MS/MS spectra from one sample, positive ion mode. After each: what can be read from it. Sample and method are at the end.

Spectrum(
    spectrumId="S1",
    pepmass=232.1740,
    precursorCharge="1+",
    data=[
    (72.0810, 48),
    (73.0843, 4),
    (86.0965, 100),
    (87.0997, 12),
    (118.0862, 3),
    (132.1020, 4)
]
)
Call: By mass alone: 86.0965 C5H12N+, 72.0810 C4H10N+. Often a marker: 86.0965 (leucine or isoleucine immonium); isomers are possible. Elutes at 43 s.

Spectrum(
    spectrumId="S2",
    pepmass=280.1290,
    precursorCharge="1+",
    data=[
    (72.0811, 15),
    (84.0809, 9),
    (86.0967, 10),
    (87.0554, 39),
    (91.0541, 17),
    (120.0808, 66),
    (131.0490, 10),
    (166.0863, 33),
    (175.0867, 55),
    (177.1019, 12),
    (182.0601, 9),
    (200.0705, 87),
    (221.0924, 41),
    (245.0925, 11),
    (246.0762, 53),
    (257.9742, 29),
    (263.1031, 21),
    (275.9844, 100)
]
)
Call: Likely asparaginyl-phenylalanine, NC(=O)CC(N)C(=O)NC(Cc1ccccc1)C(=O)O or a close isomer (C13H17N3O4, [M+H]+). Estimated probability 0.88. Elutes at 44 s.
Possible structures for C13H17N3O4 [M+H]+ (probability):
- asparaginyl-phenylalanine, NC(=O)CC(N)C(=O)NC(Cc1ccccc1)C(=O)O 0.88
- none of these 0.12
Peaks:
- 72.0811: C4H10N+
- 84.0809: C5H10N+
- 86.0967: C5H12N+
- 87.0554: C3H7N2O+
- 91.0541: C7H7+
- 120.0808: C8H10N+
- 131.0490: C9H7O+
- 166.0863: C9H12NO2+
- 175.0867: C10H11N2O+
- 177.1019: C10H13N2O+
- 182.0601: C12H8NO+ (CH10N2O3 lost)
- 200.0705: C12H10NO2+ (CH8N2O2 lost)
- 221.0924: C11H13N2O3+ (C2H5NO lost)
- 245.0925: C13H13N2O3+ (H2O + NH3 lost)
- 263.1031: C13H15N2O4+ (NH3 lost)

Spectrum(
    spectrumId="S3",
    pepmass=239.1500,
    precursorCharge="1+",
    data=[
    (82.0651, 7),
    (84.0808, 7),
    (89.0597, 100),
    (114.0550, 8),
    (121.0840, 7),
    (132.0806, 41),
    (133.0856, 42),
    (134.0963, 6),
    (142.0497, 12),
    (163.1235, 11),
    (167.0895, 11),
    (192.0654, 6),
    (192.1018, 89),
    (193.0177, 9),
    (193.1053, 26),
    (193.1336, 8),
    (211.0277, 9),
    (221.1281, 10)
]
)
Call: Likely pentaethylene glycol, OCCOCCOCCOCCOCCO (C10H22O6, [M+H]+). Elutes at 49 s.

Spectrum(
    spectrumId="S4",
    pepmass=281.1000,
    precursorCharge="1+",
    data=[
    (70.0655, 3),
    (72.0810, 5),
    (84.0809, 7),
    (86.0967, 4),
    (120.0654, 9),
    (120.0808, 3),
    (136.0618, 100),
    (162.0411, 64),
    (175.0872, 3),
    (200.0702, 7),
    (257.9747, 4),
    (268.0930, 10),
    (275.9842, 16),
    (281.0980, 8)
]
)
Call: Tentatively 3-hydroxy-2-(7H-purin-6-ylcarbamoylamino)butanoic acid, CC(O)C(NC(=O)Nc1ncnc2nc[nH]c12)C(=O)O (C10H12N6O4, [M+H]+). Estimated probability 0.63. Elutes at 49 s.
Possible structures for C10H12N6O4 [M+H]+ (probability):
- 3-hydroxy-2-(7H-purin-6-ylcarbamoylamino)butanoic acid, CC(O)C(NC(=O)Nc1ncnc2nc[nH]c12)C(=O)O 0.63
- none of these 0.37
Peaks:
- 72.0810: C4H10N+
- 84.0809: C5H10N+
- 120.0654: C4H10NO3+
- 136.0618: C5H6N5+
- 162.0411: C6H4N5O+
- 281.0980: precursor

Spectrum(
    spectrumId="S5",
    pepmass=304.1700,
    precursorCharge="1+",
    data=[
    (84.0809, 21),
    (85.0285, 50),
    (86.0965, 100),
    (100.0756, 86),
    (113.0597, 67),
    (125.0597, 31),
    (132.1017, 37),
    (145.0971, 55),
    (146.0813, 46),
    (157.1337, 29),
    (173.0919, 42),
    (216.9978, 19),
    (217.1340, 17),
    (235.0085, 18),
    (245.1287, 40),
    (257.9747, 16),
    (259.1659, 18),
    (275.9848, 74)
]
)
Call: By mass alone: 173.0919 C7H13N2O3+, 157.1337 C8H17N2O+, 146.0813 C6H12NO3+, 145.0971 C6H13N2O2+, 132.1017 C6H14NO2+, 125.0597 C7H9O2+, 113.0597 C6H9O2+, 100.0756 C5H10NO+, 86.0965 C5H12N+, 85.0285 C4H5O2+, 84.0809 C5H10N+. Often a marker: 86.0965 (leucine or isoleucine immonium), 84.0809 (lysine or pipecolate immonium); isomers are possible. Elutes at 51 s.

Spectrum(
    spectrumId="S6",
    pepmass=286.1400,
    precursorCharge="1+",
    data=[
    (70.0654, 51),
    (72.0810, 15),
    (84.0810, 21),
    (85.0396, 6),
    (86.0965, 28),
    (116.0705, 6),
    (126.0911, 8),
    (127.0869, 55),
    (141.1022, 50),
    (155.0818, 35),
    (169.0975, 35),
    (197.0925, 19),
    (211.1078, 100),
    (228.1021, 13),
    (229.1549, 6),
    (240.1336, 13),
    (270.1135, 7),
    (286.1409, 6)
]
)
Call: Likely formula C12H19N3O5 ([M+H]+, ion C12H20N3O5+). Estimated probability 0.76. Elutes at 51 s.
Peaks:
- 70.0654: C4H8N+
- 72.0810: C4H10N+
- 84.0810: C5H10N+
- 85.0396: C3H5N2O+
- 86.0965: C5H12N+
- 116.0705: C5H10NO2+
- 126.0911: C7H12NO+
- 127.0869: C6H11N2O+
- 141.1022: C7H13N2O+
- 155.0818: C7H11N2O2+
- 169.0975: C8H13N2O2+
- 197.0925: C9H13N2O3+ (C3H7NO2 lost)
- 211.1078: C10H15N2O3+ (C2H5NO2 lost)
- 240.1336: C11H18N3O3+ (CH2O2 lost)
- 286.1409: precursor

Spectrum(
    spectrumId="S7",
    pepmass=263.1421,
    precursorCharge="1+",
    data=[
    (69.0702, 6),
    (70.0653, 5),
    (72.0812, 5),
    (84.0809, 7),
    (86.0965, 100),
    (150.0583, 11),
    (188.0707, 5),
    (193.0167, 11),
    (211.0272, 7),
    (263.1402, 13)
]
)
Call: Likely formula C11H22N2O3S ([M+H]+, ion C11H23N2O3S+). Estimated probability 0.90. Elutes at 52 s.
Possible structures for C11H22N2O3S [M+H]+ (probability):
- Leu-met, CSCCC(NC(=O)C(N)CC(C)C)C(=O)O 0.17
- H-Ile-Met-OH, CCC(C)C(N)C(=O)NC(CCSC)C(=O)O 0.07
- none of these 0.76
Peaks:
- 69.0702: C5H9+
- 70.0653: C4H8N+
- 72.0812: C4H10N+
- 84.0809: C5H10N+
- 86.0965: C5H12N+
- 150.0583: C5H12NO2S+
- 263.1402: precursor

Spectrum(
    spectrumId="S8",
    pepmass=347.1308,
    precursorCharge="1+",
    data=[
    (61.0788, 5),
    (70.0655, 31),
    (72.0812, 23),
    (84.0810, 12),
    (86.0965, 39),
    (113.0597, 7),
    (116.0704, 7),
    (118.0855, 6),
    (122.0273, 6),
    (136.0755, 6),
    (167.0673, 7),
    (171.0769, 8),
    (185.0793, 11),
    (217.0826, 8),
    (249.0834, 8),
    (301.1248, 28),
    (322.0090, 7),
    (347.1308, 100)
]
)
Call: Precursor loses CH2O2 to 301.1248, C6H10O5 to 185.0793, C6H12O6 to 167.0673. By mass alone: 136.0755 C8H10NO+, 116.0704 C5H10NO2+, 113.0597 C6H9O2+, 86.0965 C5H12N+, 84.0810 C5H10N+, 72.0812 C4H10N+, 70.0655 C4H8N+. Often a marker: 136.0755 (tyrosine immonium), 86.0965 (leucine or isoleucine immonium), 84.0810 (lysine or pipecolate immonium); isomers are possible. Elutes at 53 s.

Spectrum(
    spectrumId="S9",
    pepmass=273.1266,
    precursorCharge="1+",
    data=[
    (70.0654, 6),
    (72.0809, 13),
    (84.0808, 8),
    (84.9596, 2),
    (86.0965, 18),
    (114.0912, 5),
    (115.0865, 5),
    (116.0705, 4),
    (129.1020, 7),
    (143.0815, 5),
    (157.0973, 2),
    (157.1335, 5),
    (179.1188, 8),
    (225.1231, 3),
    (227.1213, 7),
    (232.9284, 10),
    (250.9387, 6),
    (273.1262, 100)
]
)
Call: Likely formula C12H20N2O3S ([M+H]+, ion C12H21N2O3S+). Estimated probability 0.78. Elutes at 54 s.
Peaks:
- 70.0654: C4H8N+
- 72.0809: C4H10N+
- 84.0808: C5H10N+
- 86.0965: C5H12N+
- 114.0912: C6H12NO+
- 115.0865: C5H11N2O+
- 116.0705: C5H10NO2+
- 129.1020: C6H13N2O+
- 143.0815: C6H11N2O2+
- 157.0973: C7H13N2O2+
- 157.1335: C8H17N2O+
- 179.1188: C10H15N2O+ (C2H6O2S lost)
- 225.1231: C11H17N2O3+ (CH4S lost)
- 227.1213: C11H19N2OS+ (CH2O2 lost)
- 273.1262: precursor

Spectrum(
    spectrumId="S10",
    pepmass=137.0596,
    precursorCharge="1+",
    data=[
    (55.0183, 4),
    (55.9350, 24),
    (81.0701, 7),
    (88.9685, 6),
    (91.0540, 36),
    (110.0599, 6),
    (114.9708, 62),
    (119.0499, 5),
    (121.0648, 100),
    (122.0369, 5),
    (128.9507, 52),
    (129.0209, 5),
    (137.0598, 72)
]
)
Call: The ion is C8H9O2+. Elutes at 55 s.

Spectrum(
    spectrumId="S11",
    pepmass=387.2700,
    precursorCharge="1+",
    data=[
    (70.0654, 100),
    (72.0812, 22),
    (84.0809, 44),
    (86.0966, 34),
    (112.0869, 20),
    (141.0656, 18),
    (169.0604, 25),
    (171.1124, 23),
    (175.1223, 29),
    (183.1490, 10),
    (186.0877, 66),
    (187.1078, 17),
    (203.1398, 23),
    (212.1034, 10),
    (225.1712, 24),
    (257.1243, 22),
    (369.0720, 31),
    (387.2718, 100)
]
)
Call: Likely formula C17H34N6O4 ([M+H]+, ion C17H35N6O4+). A better scan would help confirm this. Estimated probability 0.75. Elutes at 55 s.
Peaks:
- 70.0654: C4H8N+
- 72.0812: C4H10N+
- 84.0809: C5H10N+
- 86.0966: C5H12N+
- 112.0869: C5H10N3+
- 141.0656: C6H9N2O2+
- 169.0604: C7H9N2O3+
- 171.1124: C8H15N2O2+
- 175.1223: C11H15N2+
- 183.1490: C10H19N2O+
- 186.0877: C7H12N3O3+
- 187.1078: C8H15N2O3+
- 203.1398: C9H19N2O3+
- 212.1034: C9H14N3O3+
- 225.1712: C11H21N4O+
- 257.1243: C10H17N4O4+
- 387.2718: precursor

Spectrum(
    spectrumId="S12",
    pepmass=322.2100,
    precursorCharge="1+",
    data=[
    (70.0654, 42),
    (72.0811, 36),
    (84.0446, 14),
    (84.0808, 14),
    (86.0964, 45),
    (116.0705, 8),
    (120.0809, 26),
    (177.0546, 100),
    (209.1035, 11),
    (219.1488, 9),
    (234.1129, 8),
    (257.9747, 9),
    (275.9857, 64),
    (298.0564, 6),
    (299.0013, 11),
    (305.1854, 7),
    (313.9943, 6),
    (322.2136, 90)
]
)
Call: By mass alone: 120.0809 C8H10N+, 116.0705 C5H10NO2+, 86.0964 C5H12N+, 84.0808 C5H10N+, 84.0446 C4H6NO+, 72.0811 C4H10N+, 70.0654 C4H8N+. Often a marker: 120.0809 (phenylalanine immonium), 86.0964 (leucine or isoleucine immonium), 70.0654 (proline immonium); isomers are possible. Elutes at 56 s.

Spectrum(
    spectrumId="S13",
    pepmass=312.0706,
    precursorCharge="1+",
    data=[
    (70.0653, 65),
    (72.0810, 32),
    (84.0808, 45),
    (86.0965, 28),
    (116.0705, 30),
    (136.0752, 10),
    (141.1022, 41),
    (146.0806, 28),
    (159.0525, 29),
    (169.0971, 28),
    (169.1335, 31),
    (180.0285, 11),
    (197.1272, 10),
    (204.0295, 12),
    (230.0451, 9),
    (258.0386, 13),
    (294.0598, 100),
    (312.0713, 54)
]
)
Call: Tentative composition C13H14NO8+. A better scan would help confirm this. Elutes at 57 s.

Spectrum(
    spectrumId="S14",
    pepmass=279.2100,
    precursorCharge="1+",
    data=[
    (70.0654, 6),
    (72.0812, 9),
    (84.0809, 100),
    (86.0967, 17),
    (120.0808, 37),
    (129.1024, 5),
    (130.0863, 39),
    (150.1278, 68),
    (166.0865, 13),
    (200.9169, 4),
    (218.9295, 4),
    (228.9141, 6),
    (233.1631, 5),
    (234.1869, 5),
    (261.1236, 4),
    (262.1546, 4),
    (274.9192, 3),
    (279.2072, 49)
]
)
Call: By mass alone: 86.0967 C5H12N+, 72.0812 C4H10N+, 70.0654 C4H8N+. Often a marker: 86.0967 (leucine or isoleucine immonium); isomers are possible. Elutes at 57 s.

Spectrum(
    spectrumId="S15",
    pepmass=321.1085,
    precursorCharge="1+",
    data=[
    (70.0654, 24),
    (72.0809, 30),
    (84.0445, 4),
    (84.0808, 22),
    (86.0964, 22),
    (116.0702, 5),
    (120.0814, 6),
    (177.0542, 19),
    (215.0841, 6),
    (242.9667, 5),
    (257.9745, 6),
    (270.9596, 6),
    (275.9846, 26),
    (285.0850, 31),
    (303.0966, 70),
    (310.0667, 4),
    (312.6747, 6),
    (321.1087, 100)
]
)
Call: By mass alone: 120.0814 C8H10N+, 116.0702 C5H10NO2+, 86.0964 C5H12N+, 84.0808 C5H10N+, 84.0445 C4H6NO+, 72.0809 C4H10N+, 70.0654 C4H8N+. Often a marker: 86.0964 (leucine or isoleucine immonium), 84.0808 (lysine or pipecolate immonium), 70.0654 (proline immonium); isomers are possible. Elutes at 58 s.

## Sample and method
Source: Homo sapiens
Acquired on: Q Exactive
Preparation in this study: Stool (about 30 mg) extracted; C18 reversed-phase LC-MS/MS, positive mode, Q Exactive; 5 µL injection.
Study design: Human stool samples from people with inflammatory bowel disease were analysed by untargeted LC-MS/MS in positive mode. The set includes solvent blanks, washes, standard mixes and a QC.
Material: feces
Method: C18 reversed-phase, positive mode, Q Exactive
Clinical group: inflammatory bowel disease
Data set: SEED - Hyperbaric
